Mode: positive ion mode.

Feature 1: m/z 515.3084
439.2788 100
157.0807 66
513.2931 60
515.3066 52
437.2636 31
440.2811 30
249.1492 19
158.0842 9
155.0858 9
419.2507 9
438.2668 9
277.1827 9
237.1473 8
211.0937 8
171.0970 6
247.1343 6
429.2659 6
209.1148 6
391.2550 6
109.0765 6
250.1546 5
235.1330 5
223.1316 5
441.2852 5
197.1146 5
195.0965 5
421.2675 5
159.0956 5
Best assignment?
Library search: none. No formula scored well. Fragments with one fitting formula: 155.0858 C12H11+, 109.0765 C6H9N2+. RT 218 s.

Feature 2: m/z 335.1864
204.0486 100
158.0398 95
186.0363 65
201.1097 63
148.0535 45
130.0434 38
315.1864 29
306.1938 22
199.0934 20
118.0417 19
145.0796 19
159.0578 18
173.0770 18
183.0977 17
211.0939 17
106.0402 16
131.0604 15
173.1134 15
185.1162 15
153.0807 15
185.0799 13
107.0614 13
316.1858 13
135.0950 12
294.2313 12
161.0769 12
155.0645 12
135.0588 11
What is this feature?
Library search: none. No formula scored well. Fragments with one fitting formula: 131.0604 C8H7N2+. RT 218 s.

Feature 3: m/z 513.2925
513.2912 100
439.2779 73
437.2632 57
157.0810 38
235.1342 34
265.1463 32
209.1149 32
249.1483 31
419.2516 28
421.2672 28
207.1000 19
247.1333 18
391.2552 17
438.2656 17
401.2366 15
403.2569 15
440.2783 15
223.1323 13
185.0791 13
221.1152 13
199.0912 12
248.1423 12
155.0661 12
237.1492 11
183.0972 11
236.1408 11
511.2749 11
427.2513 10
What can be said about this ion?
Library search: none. No formula scored well. RT 220 s.

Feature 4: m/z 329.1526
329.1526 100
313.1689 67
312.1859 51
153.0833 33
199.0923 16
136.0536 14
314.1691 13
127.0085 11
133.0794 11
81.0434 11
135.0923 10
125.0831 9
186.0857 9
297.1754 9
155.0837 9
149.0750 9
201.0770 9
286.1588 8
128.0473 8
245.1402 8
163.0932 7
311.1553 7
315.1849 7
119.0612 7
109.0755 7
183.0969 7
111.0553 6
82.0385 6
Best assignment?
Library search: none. No formula scored well. Fragments with one fitting formula: 111.0553 C5H7N2O+, 109.0755 C6H9N2+. RT 235 s.

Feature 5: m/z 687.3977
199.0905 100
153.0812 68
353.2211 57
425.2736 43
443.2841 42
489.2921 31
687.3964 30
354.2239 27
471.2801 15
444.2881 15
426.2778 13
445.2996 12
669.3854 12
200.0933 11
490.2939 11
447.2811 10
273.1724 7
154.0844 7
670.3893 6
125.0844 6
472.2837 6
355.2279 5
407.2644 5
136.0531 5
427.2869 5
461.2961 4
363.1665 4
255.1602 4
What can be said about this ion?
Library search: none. No formula scored well. Mass differences fit H2O to 669.3854. RT 237 s.

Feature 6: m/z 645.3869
401.2732 100 C28H35NO+•
153.0814 76
419.2842 58 C19H39N4O6+
199.0899 52
447.2798 33 C20H39N4O7+ (loss of C14H14O)
333.1937 33
645.3856 32 precursor
402.2756 28
420.2873 20
335.2101 19 C22H27N2O+
136.0539 14
448.2827 10
353.2211 10 C22H29N2O2+
200.0941 9
154.0835 9
429.2692 8 C20H37N4O6+
313.0372 7
599.3812 7 C33H51N4O6+ (loss of CH2O2)
383.2635 6
643.3610 6
334.2005 6 C19H28NO4+
315.1827 6
317.1979 5 C17H25N4O2+
331.1797 5 C22H23N2O+
154.0675 5
403.2802 5
336.2134 5
322.2279 4
Best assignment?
Tentative composition C34H53N4O8+. RT 246 s.

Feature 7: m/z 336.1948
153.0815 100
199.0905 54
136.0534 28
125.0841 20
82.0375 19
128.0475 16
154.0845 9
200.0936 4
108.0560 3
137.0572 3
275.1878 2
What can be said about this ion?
Tentative composition C20H27NNaO2+. This ion alone may not settle the call. Much of the strong signal is not assigned to this ion. RT 255 s.

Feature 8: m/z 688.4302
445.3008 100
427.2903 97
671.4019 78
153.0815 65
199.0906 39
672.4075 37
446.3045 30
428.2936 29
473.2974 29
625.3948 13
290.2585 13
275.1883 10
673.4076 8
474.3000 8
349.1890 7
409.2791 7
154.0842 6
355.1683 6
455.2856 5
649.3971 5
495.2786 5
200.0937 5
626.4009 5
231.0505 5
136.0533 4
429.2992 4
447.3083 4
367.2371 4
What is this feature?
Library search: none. No formula scored well. Mass differences fit NH3 to 671.4019. RT 256 s.

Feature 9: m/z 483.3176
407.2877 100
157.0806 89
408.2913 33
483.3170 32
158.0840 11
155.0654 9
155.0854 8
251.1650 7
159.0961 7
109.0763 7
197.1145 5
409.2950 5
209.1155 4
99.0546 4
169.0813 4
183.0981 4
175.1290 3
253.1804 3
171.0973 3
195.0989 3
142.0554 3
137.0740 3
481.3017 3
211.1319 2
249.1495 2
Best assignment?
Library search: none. No formula scored well. Fragments with one fitting formula: 155.0854 C12H11+, 109.0763 C6H9N2+. RT 257 s.

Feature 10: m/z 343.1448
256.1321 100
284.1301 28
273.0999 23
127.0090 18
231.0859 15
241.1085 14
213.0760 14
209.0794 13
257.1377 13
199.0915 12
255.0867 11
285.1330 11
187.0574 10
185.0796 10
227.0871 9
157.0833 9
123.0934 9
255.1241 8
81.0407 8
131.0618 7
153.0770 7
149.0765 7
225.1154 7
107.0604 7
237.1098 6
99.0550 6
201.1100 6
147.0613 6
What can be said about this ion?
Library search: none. No formula scored well. Fragments with one fitting formula: 107.0604 C6H7N2+, 99.0550 C4H7N2O+. RT 259 s.

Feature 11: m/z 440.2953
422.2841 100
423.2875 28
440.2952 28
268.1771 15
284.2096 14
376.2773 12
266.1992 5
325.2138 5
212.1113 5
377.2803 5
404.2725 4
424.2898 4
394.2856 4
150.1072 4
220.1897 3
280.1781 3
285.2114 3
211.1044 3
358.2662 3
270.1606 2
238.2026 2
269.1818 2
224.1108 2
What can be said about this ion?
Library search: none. Formula candidates: C23H42N3O3S+, score 0.51. If right, neutral C23H41N3O3S, [M+H]+. If C23H42N3O3S+: fragments: 422.2841 C23H40N3O2S+, 404.2725 C23H38N3OS+, 376.2773 C22H38N3S+, 212.1113 C11H18NOS+. Mass differences fit H2O to 422.2841, CH2O2 + H2O to 376.2773. RT 278 s.

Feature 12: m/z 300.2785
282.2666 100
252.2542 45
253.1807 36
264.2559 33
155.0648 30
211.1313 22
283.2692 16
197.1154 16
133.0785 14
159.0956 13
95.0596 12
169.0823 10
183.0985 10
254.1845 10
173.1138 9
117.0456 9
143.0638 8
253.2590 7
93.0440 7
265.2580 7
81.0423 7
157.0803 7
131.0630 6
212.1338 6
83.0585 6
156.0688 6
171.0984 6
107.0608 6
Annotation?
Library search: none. No formula scored well. Mass differences fit H2O to 282.2666, 2 H2O to 264.2559. Fragments with one fitting formula: 95.0596 C5H7N2+, 93.0440 C5H5N2+. RT 287 s.

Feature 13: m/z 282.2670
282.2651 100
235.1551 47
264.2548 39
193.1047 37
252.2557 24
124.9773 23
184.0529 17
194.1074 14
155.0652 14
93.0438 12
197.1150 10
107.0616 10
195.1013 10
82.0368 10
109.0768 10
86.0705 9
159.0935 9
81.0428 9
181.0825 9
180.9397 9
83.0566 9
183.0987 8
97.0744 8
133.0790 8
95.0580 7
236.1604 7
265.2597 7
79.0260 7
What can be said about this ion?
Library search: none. No formula scored well. Mass differences fit H2O to 264.2548, CH2O to 252.2557. Fragments with one fitting formula: 109.0768 C6H9N2+. RT 288 s.

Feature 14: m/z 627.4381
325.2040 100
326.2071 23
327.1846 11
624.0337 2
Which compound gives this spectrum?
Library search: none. Formula candidates: C37H59N2O6+, score 0.23. RT 294 s.

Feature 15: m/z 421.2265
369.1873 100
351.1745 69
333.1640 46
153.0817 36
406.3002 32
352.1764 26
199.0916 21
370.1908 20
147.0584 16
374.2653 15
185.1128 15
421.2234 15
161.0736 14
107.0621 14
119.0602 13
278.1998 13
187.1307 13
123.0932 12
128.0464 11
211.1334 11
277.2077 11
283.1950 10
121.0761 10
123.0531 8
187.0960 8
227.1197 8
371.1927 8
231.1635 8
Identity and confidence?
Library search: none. No formula scored well. Fragments with one fitting formula: 121.0761 C7H9N2+, 119.0602 C7H7N2+. RT 314 s.

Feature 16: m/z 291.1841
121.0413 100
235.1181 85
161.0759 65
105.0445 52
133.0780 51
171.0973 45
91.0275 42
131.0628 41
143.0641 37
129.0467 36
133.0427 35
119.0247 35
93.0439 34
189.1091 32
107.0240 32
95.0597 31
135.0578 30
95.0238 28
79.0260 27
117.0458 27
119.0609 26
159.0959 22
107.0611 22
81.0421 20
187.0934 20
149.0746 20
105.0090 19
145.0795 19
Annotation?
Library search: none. No formula scored well. Fragments with one fitting formula: 105.0445 C6H5N2+, 95.0597 C5H7N2+, 93.0439 C5H5N2+. RT 317 s.

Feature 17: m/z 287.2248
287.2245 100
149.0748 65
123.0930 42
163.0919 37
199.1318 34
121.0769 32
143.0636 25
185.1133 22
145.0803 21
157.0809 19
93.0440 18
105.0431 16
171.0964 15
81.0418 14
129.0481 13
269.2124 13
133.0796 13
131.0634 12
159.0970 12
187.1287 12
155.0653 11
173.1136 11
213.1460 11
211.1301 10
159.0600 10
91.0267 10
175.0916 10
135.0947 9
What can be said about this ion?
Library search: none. No formula scored well. Mass differences fit H2O to 269.2124. RT 318 s.

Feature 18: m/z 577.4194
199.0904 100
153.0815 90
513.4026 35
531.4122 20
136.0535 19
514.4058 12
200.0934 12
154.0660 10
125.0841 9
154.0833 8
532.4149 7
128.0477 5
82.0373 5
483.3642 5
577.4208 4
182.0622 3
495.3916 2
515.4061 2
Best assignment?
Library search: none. No formula scored well. Mass differences fit CH2O2 to 531.4122, CH2O2 + H2O to 513.4026. Fragments with one fitting formula: 154.0660 C11H8N+. RT 341 s.

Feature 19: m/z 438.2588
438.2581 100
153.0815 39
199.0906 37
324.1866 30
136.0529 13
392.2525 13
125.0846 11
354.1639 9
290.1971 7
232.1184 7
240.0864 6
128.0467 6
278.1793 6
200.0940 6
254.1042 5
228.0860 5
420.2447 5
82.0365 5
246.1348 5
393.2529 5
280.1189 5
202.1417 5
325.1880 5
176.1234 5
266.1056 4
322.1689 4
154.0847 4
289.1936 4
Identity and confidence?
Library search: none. No formula scored well. Mass differences fit CH2O2 to 392.2525. RT 343 s.

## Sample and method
Sample origin: Lycoperdon nigrescens
Acquired on: impact HD
Extract: methanol
Setting: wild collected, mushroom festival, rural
Material: mushroom fruiting body tissue
Study: Mount Pisgah Mushrooms 2019 Samples
